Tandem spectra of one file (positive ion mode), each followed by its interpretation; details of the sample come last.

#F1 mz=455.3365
82.0712 5
125.0594 11 C7H9O2+
126.0626 6
135.0412 4
139.0330 3
142.1620 4
153.0544 100 C8H9O3+
154.0551 19
163.1453 4
167.0848 4
168.0915 4
171.0629 31
179.1685 3
191.1712 3
211.0146 8
256.0215 3
265.1479 4
353.3148 3
414.2667 3
416.3061 4
423.2406 3
Annotation: Ion formula probably C26H47O6+. This ion alone may not settle the call. Estimated probability 0.63. Elutes at 7.1 min.

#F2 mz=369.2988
99.0431 100 C5H7O2+
101.0574 11
127.0404 76 C6H7O3+
129.0574 18
268.2605 10
350.3380 10
Annotation: C22H41O4+; most likely C22H40O4 as [M+H]+. No structure assigned. A better scan would help confirm this. Estimated probability 0.74. Elutes at 7.2 min.

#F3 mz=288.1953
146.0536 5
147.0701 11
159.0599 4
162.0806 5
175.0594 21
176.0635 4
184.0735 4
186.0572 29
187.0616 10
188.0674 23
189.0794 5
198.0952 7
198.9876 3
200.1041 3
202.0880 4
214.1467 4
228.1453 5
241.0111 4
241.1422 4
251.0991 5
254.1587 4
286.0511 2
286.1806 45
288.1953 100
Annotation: Ion formula probably C18H26NO2+. A better scan would help confirm this. Elutes at 7.3 min.

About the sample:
Sample origin: Pseudomonas aeruginosa
Acquired on: microTOF LC
Strain: PA14
Genotype: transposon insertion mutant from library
Extract: ethyl acetate/methanol
Dataset: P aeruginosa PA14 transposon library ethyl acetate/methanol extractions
Keywords: proteomics
